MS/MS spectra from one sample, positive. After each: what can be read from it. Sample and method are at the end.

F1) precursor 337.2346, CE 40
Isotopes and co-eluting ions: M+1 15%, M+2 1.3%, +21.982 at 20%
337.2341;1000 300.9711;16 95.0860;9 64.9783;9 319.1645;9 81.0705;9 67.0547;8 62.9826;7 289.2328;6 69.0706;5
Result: Composition C18H34NaO4+; not identified further. This ion alone may not settle the call. Observed at 442 s.

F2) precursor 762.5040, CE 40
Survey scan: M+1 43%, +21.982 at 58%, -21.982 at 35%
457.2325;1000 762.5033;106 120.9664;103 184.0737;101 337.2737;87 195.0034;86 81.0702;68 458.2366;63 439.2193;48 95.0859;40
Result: [M+Na]+ of C41H74NO8P; a weak lead is LNAPE 18:2/N-18:2, CCCCCC=CCC=CCCCCCCCC(=O)NCCOP(=O)(O)OCC(O)COC(=O)CCCCCCCC=CCC=CCCCCC or something close to it. (p = 0.54). Observed at 442 s.
Structure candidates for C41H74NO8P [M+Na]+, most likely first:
  LNAPE 18:2/N-18:2, CCCCCC=CCC=CCCCCCCCC(=O)NCCOP(=O)(O)OCC(O)COC(=O)CCCCCCCC=CCC=CCCCCC, p=54%
  other, p=46%
Peak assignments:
  81.0702 = C6H9+
  195.0034 = C3H9NaO6P+
  337.2737 = C21H37O3+
  457.2325 = C21H39NaO7P+
  762.5033 = precursor

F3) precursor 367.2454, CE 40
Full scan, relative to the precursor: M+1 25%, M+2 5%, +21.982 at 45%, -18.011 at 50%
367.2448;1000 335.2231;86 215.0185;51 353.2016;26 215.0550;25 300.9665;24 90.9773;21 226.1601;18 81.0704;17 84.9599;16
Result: Best ion formula, uncertain: C19H36NaO5+. This ion alone may not settle the call. Observed at 442 s.

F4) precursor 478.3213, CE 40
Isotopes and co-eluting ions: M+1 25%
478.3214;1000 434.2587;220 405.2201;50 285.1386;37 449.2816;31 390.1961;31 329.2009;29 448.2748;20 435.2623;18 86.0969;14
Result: Tentatively CCN=C1C=CC(=C(c2ccc(N(CC)CC)cc2)c2ccc(N(CC)CC)cc2)c2ccccc21 (C33H39N3, [M+H]+). (p = 0.52). Observed at 442 s.
Structure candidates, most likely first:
  CCN=C1C=CC(=C(c2ccc(N(CC)CC)cc2)c2ccc(N(CC)CC)cc2)c2ccccc21 as [M+H]+, p=52%
  cascade blue, CCNc1cc(C(=C2C=CC(=[N+](CC)CC)C=C2)c2ccc(N(CC)CC)cc2)cc2ccccc12 as [M]+, p=8%
  CCN=C1C=C(c2ccc(N(CC)CC)cc2)C(=Cc2ccc(N(CC)CC)cc2)c2ccccc21 as [M+H]+, p=6%
  other, p=34%
Peak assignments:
  86.0969 = C5H12N+
  285.1386 = C20H17N2+
  329.2009 = C23H25N2+
  434.2587 = C30H32N3+
  448.2748 = C31H34N3+
  478.3214 = precursor

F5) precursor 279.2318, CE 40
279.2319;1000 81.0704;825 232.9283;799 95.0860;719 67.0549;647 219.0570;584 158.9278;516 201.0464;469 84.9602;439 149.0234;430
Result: Composition C18H31O2+; not identified further. The spectrum may be mixed. Observed at 442 s.

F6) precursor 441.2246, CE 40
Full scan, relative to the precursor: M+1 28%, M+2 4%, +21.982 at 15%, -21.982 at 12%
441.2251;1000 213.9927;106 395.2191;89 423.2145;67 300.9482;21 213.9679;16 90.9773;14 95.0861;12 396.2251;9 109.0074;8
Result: Best ion formula, uncertain: C24H34NaO6+. (p = 0.86). Observed at 442 s.
Structure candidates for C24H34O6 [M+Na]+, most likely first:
  Gitaloxigenin, CC12CCC(O)CC1CCC1C2CCC2(C)C(C3=CC(=O)OC3)C(OC=O)CC12O, p=16%
  CC12CCC(OC=O)CC1CCC1C2CCC2(C)C(C3=CC(=O)OC3)C(O)CC12O, p=7%
  CC12CCC(OC=O)CC1CCC1C2CC(O)C2(C)C(C3=CC(=O)OC3)CCC12O, p=3%
  other, p=74%
Peak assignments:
  95.0861 = C7H11+
  395.2191 = C23H32NaO4+
  423.2145 = C24H32NaO5+
  441.2251 = precursor

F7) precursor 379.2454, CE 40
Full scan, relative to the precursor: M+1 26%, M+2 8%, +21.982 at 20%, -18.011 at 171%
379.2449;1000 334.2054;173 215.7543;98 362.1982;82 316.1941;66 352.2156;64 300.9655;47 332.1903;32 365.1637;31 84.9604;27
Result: Best ion formula, uncertain: C20H36NaO5+. Observed at 442 s.

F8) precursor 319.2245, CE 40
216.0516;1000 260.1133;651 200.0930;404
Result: Composition C18H32NaO3+; not identified further. This ion alone may not settle the call. The spectrum may be mixed. Observed at 442 s.

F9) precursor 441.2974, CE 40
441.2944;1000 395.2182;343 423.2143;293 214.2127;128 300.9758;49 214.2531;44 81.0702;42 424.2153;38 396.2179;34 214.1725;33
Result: Fragments with one fitting formula: 81.0702 C6H9+. No confident formula. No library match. The spectrum may be mixed. Observed at 442 s.

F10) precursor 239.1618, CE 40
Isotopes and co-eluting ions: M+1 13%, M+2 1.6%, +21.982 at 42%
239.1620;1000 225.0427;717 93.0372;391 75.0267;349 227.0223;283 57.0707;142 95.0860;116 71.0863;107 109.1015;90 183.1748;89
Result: Best ion formula, uncertain: C12H24NaO3+. This spectrum alone may not be enough to confirm it. Observed at 443 s.

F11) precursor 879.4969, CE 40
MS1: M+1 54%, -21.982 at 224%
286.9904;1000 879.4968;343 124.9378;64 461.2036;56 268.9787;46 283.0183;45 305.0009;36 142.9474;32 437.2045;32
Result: A weak lead: PI 36:5, C45H77O13P, [M+Na]+. A better scan would help confirm this. (p = 0.68). Observed at 443 s.

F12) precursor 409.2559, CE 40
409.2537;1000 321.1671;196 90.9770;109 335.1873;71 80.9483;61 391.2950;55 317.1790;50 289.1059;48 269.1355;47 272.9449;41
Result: Best ion formula, uncertain: C21H38NaO6+. This spectrum alone may not be enough to confirm it. The spectrum may be mixed. Observed at 443 s.

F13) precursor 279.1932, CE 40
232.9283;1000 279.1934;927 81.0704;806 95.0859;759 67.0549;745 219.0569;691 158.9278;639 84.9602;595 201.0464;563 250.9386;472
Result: Fragments with one fitting formula: 95.0859 C7H11+, 81.0704 C6H9+, 67.0549 C5H7+. No confident formula. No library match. The spectrum may be mixed. Observed at 443 s.

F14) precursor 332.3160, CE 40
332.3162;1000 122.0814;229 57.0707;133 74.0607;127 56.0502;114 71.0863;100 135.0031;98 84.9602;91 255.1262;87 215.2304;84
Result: Best ion formula, uncertain: C19H42NO3+. (p = 0.61) The spectrum may be mixed. Observed at 443 s.
Peak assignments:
  56.0502 = C3H6N+
  57.0707 = C4H9+
  71.0863 = C5H11+
  74.0607 = C3H8NO+
  122.0814 = C4H12NO3+
  332.3162 = precursor

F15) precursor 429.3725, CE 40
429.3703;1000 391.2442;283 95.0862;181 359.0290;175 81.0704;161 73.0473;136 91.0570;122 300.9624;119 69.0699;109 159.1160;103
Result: Fragments with one fitting formula: 95.0862 C7H11+, 81.0704 C6H9+, 69.0699 C5H9+. No confident formula. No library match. The spectrum may be mixed. Observed at 443 s.

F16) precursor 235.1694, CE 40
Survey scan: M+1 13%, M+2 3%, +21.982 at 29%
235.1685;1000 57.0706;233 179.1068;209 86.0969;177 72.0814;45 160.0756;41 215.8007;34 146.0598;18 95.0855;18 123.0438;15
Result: Mass differences fit C4H8 to 179.1068. Fragments with one fitting formula: 95.0855 C7H11+, 86.0969 C5H12N+, 72.0814 C4H10N+, 57.0706 C4H9+. Often a marker: 86.0969 (leucine or isoleucine immonium); isomers are possible. No confident formula. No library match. Observed at 443 s.

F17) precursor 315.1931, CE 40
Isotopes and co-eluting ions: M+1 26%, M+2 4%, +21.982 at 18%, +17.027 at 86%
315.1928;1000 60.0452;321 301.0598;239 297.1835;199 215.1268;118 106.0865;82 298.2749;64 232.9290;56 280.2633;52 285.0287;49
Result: Composition C18H28NaO3+; not identified further. This ion alone may not settle the call. Observed at 443 s.

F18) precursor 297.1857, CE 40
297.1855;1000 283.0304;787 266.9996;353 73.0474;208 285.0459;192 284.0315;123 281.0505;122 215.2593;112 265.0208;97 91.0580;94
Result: No confident formula. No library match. The spectrum may be mixed. Observed at 443 s.

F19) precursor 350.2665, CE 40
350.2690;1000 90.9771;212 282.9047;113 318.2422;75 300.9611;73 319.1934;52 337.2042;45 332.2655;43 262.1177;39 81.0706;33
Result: Composition C19H37NNaO3+; not identified further. This ion alone may not settle the call. The spectrum may be mixed. Observed at 444 s.

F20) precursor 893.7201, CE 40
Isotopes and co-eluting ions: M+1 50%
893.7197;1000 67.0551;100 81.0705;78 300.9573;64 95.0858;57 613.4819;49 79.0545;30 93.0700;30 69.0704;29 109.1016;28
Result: Best ion formula, uncertain: C55H98NaO7+. Observed at 444 s.
Peak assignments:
  67.0551 = C5H7+
  69.0704 = C5H9+
  79.0545 = C6H7+
  81.0705 = C6H9+
  93.0700 = C7H9+
  95.0858 = C7H11+
  109.1016 = C8H13+
  893.7197 = precursor

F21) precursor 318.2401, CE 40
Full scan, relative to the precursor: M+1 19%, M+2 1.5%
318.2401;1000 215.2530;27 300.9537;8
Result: Best ion formula, uncertain: C18H33NNaO2+. This ion alone may not settle the call. Observed at 444 s.

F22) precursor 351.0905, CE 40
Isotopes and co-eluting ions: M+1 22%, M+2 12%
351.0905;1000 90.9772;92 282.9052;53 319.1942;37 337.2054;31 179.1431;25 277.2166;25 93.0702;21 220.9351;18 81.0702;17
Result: Fragments with one fitting formula: 93.0702 C7H9+, 81.0702 C6H9+. No confident formula. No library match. Observed at 444 s.

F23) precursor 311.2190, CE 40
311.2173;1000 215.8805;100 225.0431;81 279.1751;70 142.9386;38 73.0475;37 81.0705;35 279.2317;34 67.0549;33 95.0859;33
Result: Fragments with one fitting formula: 95.0859 C7H11+, 81.0705 C6H9+, 67.0549 C5H7+. No confident formula. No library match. The spectrum may be mixed. Observed at 444 s.

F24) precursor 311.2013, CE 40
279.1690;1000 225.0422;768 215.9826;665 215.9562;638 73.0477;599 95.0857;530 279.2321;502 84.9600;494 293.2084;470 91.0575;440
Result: Best ion formula, uncertain: C21H27O2+. This spectrum alone may not be enough to confirm it. The spectrum may be mixed. Observed at 444 s.

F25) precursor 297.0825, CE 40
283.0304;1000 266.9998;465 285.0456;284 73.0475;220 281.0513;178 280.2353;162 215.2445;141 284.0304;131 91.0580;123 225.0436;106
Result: Likely metal adduct ion. A better scan would help confirm this. (p = 0.78) The spectrum may be mixed. Observed at 444 s.

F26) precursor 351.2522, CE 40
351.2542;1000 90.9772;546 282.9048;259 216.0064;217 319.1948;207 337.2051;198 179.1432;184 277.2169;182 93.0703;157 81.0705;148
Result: Fragments with one fitting formula: 93.0703 C7H9+, 81.0705 C6H9+. No confident formula. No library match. The spectrum may be mixed. Observed at 444 s.

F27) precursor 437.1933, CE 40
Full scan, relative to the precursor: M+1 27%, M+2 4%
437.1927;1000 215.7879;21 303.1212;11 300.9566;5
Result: Best ion formula, uncertain: C24H30NaO6+. Observed at 444 s.

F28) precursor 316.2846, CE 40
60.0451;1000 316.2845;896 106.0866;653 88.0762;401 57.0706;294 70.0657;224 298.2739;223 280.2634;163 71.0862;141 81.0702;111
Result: C18H38NO3+; most likely C18H37NO3 as [M+H]+. No structure assigned. (p = 0.83) The spectrum may be mixed. Observed at 444 s.
Structure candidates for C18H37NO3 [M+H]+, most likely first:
  2-(hydroxymethyl)-5-tridecylpyrrolidine-3,4-diol, CCCCCCCCCCCCCC1NC(CO)C(O)C1O, p=10%
  other, p=90%
Peak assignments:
  57.0706 = C4H9+
  60.0451 = C2H6NO+
  70.0657 = C4H8N+
  71.0862 = C5H11+
  81.0702 = C6H9+
  88.0762 = C4H10NO+
  106.0866 = C4H12NO2+
  280.2634 = C18H34NO+
  298.2739 = C18H36NO2+
  316.2845 = precursor

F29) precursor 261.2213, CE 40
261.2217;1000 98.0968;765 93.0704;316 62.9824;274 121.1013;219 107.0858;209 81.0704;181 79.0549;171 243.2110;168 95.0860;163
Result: Composition C18H29O+; not identified further. (p = 1.00) The spectrum may be mixed. Observed at 445 s.
Peak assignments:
  79.0549 = C6H7+
  81.0704 = C6H9+
  93.0704 = C7H9+
  95.0860 = C7H11+
  107.0858 = C8H11+
  121.1013 = C9H13+
  243.2110 = C18H27+
  261.2217 = precursor

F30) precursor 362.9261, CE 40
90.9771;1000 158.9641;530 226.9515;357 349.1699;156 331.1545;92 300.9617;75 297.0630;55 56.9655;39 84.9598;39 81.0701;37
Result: Likely inorganic or metal-containing ion. (p = 0.80) The spectrum may be mixed. Observed at 445 s.

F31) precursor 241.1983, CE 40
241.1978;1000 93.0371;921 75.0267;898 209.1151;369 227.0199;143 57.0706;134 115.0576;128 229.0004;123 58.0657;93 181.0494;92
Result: Fragments with one fitting formula: 57.0706 C4H9+. No confident formula. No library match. The spectrum may be mixed. Observed at 445 s.

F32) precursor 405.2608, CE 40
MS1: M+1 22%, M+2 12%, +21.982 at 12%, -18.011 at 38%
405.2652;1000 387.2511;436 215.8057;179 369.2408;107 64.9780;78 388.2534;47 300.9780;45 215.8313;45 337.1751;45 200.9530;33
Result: Mass differences fit H2O to 387.2511, 2 H2O to 369.2408. No confident formula. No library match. Observed at 445 s.

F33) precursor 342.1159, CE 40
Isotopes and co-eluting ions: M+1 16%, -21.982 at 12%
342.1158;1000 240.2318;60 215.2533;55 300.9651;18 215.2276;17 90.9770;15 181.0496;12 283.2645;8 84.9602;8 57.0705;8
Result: Fragments with one fitting formula: 57.0705 C4H9+. No confident formula. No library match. Observed at 445 s.

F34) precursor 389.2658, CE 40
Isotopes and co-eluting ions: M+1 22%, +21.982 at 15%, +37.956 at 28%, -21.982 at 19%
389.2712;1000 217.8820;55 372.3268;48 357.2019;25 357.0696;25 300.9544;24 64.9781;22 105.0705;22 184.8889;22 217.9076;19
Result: Fragments with one fitting formula: 105.0705 C8H9+. No confident formula. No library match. Observed at 445 s.

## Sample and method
Species: Triticum aestivum
MS platform: Thermo Q Exactive HF-X Orbitrap
Sample metadata: method: positive polarity, C18; extract: 80% methanol; strain: Zhoumai 22; material: grain; sample source: wheat grains; cultivar: ZM22
Data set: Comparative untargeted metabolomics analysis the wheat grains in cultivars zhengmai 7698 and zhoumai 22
